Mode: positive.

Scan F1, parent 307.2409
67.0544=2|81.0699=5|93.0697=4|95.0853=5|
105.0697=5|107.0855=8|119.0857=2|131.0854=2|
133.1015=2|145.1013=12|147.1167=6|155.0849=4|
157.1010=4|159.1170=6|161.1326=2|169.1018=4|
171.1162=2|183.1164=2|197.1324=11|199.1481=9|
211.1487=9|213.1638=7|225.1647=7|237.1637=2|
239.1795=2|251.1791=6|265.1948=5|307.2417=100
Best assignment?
Best ion formula, uncertain: C23H31+. Another ion of the same compound would help confirm this. Elutes at 274 s.
Peak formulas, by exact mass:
307.2417 precursor
265.1948 C20H25+ (C3H6 lost)
251.1791 C19H23+ (C4H8 lost)
239.1795 C18H23+ (C5H8 lost)
237.1637 C18H21+ (C5H10 lost)
225.1647 C17H21+ (C6H10 lost)
213.1638 C16H21+ (C7H10 lost)
211.1487 C16H19+ (C7H12 lost)
199.1481 C15H19+
197.1324 C15H17+
183.1164 C14H15+
171.1162 C13H15+
169.1018 C13H13+
161.1326 C12H17+
159.1170 C12H15+
157.1010 C12H13+
155.0849 C12H11+
147.1167 C11H15+
145.1013 C11H13+
133.1015 C10H13+
131.0854 C10H11+
119.0857 C9H11+
107.0855 C8H11+
105.0697 C8H9+
95.0853 C7H11+
93.0697 C7H9+
81.0699 C6H9+
67.0544 C5H7+

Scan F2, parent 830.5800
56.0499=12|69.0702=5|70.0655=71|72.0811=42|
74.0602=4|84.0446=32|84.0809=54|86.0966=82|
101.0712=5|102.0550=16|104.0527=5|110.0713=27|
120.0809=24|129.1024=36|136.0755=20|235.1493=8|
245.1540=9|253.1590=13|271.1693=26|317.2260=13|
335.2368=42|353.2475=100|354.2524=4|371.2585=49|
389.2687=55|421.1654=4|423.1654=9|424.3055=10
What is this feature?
Tentatively 7-Ketodeoxycholic acid, CC(CCC(=O)O)C1CCC2C3C(=O)CC4CC(O)CCC4(C)C3CC(O)C12C (C24H38O5, [2M+NH4]+). Class: Steroids and steroid derivatives. Another ion of the same compound would help confirm this. Elutes at 272 s.
Peak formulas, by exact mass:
424.3055 C24H42NO5+
423.1654 C21H27O9+
421.1654 C25H25O6+
389.2687 C24H37O4+
371.2585 C24H35O3+
353.2475 C24H33O2+
335.2368 C24H31O+
317.2260 C24H29+
271.1693 C18H23O2+
253.1590 C18H21O+
245.1540 C16H21O2+
136.0755 C8H10NO+
120.0809 C8H10N+
102.0550 C4H8NO2+
86.0966 C5H12N+
84.0809 C5H10N+
84.0446 C4H6NO+
74.0602 C3H8NO+
72.0811 C4H10N+
70.0655 C4H8N+
69.0702 C5H9+
56.0499 C3H6N+

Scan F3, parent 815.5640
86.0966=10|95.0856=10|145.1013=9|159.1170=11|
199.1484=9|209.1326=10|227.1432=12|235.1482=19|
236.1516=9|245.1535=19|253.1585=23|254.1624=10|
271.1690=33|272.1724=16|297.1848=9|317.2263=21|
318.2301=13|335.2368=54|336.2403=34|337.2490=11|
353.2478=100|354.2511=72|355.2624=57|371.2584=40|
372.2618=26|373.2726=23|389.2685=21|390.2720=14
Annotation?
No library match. Formula: undetermined. By mass alone: 159.1170 C12H15+, 145.1013 C11H13+, 95.0856 C7H11+, 86.0966 C5H12N+. Elutes at 271 s.

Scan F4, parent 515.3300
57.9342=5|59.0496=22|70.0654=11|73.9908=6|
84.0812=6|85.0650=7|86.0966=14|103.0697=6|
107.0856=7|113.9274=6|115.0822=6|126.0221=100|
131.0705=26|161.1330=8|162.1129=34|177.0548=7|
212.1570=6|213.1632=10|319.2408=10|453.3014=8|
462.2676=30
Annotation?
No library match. Formula: undetermined. By mass alone: 162.1129 C7H16NO3+, 161.1330 C12H17+, 131.0705 C6H11O3+, 107.0856 C8H11+, 86.0966 C5H12N+, 85.0650 C5H9O+, 84.0812 C5H10N+, 70.0654 C4H8N+, 59.0496 C3H7O+. Elutes at 264 s.

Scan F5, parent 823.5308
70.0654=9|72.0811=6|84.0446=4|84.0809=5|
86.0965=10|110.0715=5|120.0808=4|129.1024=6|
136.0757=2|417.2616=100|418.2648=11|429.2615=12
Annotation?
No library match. Formula: undetermined. By mass alone: 86.0965 C5H12N+, 84.0809 C5H10N+, 72.0811 C4H10N+, 70.0654 C4H8N+. Elutes at 270 s.

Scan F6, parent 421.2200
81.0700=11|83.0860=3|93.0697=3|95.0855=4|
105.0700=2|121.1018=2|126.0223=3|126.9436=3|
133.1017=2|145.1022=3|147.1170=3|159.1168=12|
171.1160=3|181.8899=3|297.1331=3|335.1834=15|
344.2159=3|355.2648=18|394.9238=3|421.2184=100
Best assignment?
Best ion formula, uncertain: C21H34NaO7+. This scan alone may not settle the call. Elutes at 265 s.
Peak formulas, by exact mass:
421.2184 precursor
335.1834 C17H28NaO5+ (C4H6O2 lost)
297.1331 C15H21O6+
171.1160 C13H15+
159.1168 C12H15+
147.1170 C11H15+
133.1017 C10H13+
121.1018 C9H13+
105.0700 C8H9+
95.0855 C7H11+
93.0697 C7H9+
83.0860 C6H11+
81.0700 C6H9+

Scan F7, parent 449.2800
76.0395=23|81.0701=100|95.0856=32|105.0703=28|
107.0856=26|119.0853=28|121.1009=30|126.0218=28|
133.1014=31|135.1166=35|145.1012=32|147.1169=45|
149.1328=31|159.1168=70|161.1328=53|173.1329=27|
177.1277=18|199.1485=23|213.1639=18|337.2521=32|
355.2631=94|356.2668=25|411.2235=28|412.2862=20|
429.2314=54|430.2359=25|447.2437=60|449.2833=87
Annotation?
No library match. Tentative formulas, best first: C28H37N2O3+ (score 0.19, explains 84%). By mass alone: 173.1329 C13H17+, 161.1328 C12H17+, 159.1168 C12H15+, 149.1328 C11H17+, 147.1169 C11H15+, 145.1012 C11H13+, 135.1166 C10H15+, 133.1014 C10H13+, 121.1009 C9H13+, 119.0853 C9H11+, 107.0856 C8H11+, 105.0703 C8H9+, 95.0856 C7H11+, 81.0701 C6H9+, 76.0395 C2H6NO2+. Elutes at 265 s.

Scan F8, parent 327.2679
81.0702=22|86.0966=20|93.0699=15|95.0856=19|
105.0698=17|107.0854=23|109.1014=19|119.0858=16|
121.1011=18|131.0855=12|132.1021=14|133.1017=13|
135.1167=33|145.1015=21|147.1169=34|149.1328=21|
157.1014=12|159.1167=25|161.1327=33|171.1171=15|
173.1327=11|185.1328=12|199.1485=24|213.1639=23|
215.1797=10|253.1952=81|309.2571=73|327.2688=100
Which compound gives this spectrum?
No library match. Formula: undetermined. Precursor loses H2O to 309.2571. By mass alone: 173.1327 C13H17+, 171.1171 C13H15+, 161.1327 C12H17+, 159.1167 C12H15+, 157.1014 C12H13+, 149.1328 C11H17+, 147.1169 C11H15+, 145.1015 C11H13+, 135.1167 C10H15+, 133.1017 C10H13+, 131.0855 C10H11+, 121.1011 C9H13+, 119.0858 C9H11+, 109.1014 C8H13+, 107.0854 C8H11+, 105.0698 C8H9+, 95.0856 C7H11+, 93.0699 C7H9+, 86.0966 C5H12N+, 81.0702 C6H9+. Elutes at 266 s.

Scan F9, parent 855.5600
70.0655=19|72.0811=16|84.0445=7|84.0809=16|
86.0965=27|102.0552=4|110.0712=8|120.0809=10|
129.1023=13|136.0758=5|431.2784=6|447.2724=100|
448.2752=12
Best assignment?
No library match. Formula: undetermined. By mass alone: 120.0809 C8H10N+, 110.0712 C5H8N3+, 86.0965 C5H12N+, 84.0809 C5H10N+, 84.0445 C4H6NO+, 72.0811 C4H10N+, 70.0655 C4H8N+. Elutes at 264 s.

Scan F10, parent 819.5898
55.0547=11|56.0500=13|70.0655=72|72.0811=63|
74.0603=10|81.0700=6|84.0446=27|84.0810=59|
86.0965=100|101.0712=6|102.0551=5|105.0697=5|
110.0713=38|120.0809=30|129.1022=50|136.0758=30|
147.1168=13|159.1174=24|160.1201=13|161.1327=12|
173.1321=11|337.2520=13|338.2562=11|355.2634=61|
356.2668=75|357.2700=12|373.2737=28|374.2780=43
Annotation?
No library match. Formula: undetermined. By mass alone: 173.1321 C13H17+, 161.1327 C12H17+, 159.1174 C12H15+, 147.1168 C11H15+, 136.0758 C8H10NO+, 120.0809 C8H10N+, 110.0713 C5H8N3+, 105.0697 C8H9+, 102.0551 C4H8NO2+, 101.0712 C4H9N2O+, 86.0965 C5H12N+, 84.0810 C5H10N+, 84.0446 C4H6NO+, 81.0700 C6H9+, 74.0603 C3H8NO+, 72.0811 C4H10N+, 70.0655 C4H8N+, 56.0500 C3H6N+, 55.0547 C4H7+. Elutes at 279 s.

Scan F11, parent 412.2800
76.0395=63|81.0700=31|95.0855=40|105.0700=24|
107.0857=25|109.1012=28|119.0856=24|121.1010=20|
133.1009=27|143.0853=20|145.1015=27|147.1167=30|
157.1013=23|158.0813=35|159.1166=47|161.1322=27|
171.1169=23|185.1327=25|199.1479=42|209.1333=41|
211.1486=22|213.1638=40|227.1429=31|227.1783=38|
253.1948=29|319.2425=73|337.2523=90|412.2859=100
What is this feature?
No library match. Formula: undetermined. By mass alone: 171.1169 C13H15+, 161.1322 C12H17+, 159.1166 C12H15+, 158.0813 C7H12NO3+, 157.1013 C12H13+, 147.1167 C11H15+, 145.1015 C11H13+, 143.0853 C11H11+, 133.1009 C10H13+, 121.1010 C9H13+, 119.0856 C9H11+, 109.1012 C8H13+, 107.0857 C8H11+, 105.0700 C8H9+, 95.0855 C7H11+, 81.0700 C6H9+, 76.0395 C2H6NO2+. Elutes at 268 s.

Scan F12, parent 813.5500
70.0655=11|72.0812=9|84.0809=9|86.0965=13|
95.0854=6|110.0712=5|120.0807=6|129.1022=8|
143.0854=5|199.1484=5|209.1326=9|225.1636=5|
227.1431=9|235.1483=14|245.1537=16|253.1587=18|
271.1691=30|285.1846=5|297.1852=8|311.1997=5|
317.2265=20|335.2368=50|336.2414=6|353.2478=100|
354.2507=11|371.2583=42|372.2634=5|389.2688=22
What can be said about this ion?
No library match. Formula: undetermined. By mass alone: 120.0807 C8H10N+, 95.0854 C7H11+, 86.0965 C5H12N+, 84.0809 C5H10N+, 72.0812 C4H10N+, 70.0655 C4H8N+. Elutes at 273 s.

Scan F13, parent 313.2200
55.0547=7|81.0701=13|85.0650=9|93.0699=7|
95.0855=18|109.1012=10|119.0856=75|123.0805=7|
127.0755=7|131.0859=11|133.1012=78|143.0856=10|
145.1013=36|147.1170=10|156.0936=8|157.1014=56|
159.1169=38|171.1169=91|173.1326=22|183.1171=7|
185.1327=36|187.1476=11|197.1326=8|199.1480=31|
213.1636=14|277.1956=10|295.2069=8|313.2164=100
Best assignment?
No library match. Tentative formulas, best first: C18H33O2S+ (score 0.09, explains 83%). By mass alone: 127.0755 C7H11O2+, 123.0805 C8H11O+, 109.1012 C8H13+, 95.0855 C7H11+, 93.0699 C7H9+, 85.0650 C5H9O+, 81.0701 C6H9+, 55.0547 C4H7+. Elutes at 264 s.

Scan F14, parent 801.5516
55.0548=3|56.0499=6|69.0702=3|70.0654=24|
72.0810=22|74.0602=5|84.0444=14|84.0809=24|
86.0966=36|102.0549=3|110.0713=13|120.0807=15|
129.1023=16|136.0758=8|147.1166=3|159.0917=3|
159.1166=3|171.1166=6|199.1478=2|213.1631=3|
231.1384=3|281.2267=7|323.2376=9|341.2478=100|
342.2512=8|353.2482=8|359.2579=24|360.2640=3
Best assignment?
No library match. Formula: undetermined. By mass alone: 171.1166 C13H15+, 136.0758 C8H10NO+, 120.0807 C8H10N+, 110.0713 C5H8N3+, 86.0966 C5H12N+, 84.0809 C5H10N+, 84.0444 C4H6NO+, 74.0602 C3H8NO+, 72.0810 C4H10N+, 70.0654 C4H8N+, 56.0499 C3H6N+. Elutes at 271 s.

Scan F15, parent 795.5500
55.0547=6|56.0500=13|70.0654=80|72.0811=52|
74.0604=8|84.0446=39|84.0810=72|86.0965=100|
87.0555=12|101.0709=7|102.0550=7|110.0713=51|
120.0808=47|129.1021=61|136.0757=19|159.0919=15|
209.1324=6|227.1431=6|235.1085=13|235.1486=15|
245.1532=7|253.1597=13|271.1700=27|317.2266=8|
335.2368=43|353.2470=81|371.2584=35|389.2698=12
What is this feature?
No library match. Formula: undetermined. By mass alone: 159.0919 C10H11N2+, 136.0757 C8H10NO+, 120.0808 C8H10N+, 110.0713 C5H8N3+, 102.0550 C4H8NO2+, 101.0709 C4H9N2O+, 87.0555 C3H7N2O+, 86.0965 C5H12N+, 84.0810 C5H10N+, 84.0446 C4H6NO+, 74.0604 C3H8NO+, 72.0811 C4H10N+, 70.0654 C4H8N+, 56.0500 C3H6N+, 55.0547 C4H7+. Elutes at 274 s.

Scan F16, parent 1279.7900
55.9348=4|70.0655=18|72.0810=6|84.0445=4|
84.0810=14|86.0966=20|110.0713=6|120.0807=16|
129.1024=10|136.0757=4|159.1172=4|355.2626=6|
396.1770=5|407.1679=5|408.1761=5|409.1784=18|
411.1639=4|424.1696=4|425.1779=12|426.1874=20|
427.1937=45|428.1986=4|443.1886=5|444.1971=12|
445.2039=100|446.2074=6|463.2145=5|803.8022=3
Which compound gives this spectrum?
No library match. Formula: undetermined. By mass alone: 120.0807 C8H10N+, 110.0713 C5H8N3+, 86.0966 C5H12N+, 84.0810 C5H10N+, 72.0810 C4H10N+, 70.0655 C4H8N+. Elutes at 276 s.

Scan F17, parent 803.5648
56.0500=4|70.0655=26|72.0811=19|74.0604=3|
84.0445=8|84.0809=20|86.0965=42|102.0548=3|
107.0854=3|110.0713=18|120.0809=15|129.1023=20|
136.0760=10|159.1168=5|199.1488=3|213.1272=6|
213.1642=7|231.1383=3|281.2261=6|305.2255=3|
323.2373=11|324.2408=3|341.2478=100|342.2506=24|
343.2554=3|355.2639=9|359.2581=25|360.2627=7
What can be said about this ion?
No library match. Formula: undetermined. By mass alone: 159.1168 C12H15+, 136.0760 C8H10NO+, 120.0809 C8H10N+, 110.0713 C5H8N3+, 86.0965 C5H12N+, 84.0809 C5H10N+, 84.0445 C4H6NO+, 72.0811 C4H10N+, 70.0655 C4H8N+. Elutes at 270 s.

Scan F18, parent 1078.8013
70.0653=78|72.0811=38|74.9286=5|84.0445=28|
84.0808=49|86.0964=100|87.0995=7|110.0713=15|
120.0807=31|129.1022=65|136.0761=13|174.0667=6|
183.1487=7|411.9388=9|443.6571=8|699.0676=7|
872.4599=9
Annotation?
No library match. Formula: undetermined. By mass alone: 136.0761 C8H10NO+, 120.0807 C8H10N+, 110.0713 C5H8N3+, 86.0964 C5H12N+, 84.0808 C5H10N+, 84.0445 C4H6NO+, 72.0811 C4H10N+, 70.0653 C4H8N+. Elutes at 267 s.

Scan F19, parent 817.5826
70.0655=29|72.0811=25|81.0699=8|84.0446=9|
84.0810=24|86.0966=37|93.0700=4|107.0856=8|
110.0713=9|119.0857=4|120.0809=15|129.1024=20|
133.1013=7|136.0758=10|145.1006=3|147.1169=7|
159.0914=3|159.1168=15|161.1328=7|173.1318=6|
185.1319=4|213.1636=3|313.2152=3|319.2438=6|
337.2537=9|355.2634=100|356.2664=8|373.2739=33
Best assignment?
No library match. Formula: undetermined. By mass alone: 173.1318 C13H17+, 161.1328 C12H17+, 159.1168 C12H15+, 147.1169 C11H15+, 136.0758 C8H10NO+, 133.1013 C10H13+, 120.0809 C8H10N+, 110.0713 C5H8N3+, 107.0856 C8H11+, 86.0966 C5H12N+, 84.0810 C5H10N+, 84.0446 C4H6NO+, 81.0699 C6H9+, 72.0811 C4H10N+, 70.0655 C4H8N+. Elutes at 266 s.

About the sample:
Species: Mus musculus
Acquired on: Q Exactive
Sample: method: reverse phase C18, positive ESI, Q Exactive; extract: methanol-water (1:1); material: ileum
Data set: ABX 3D Mouse Plates 1-16
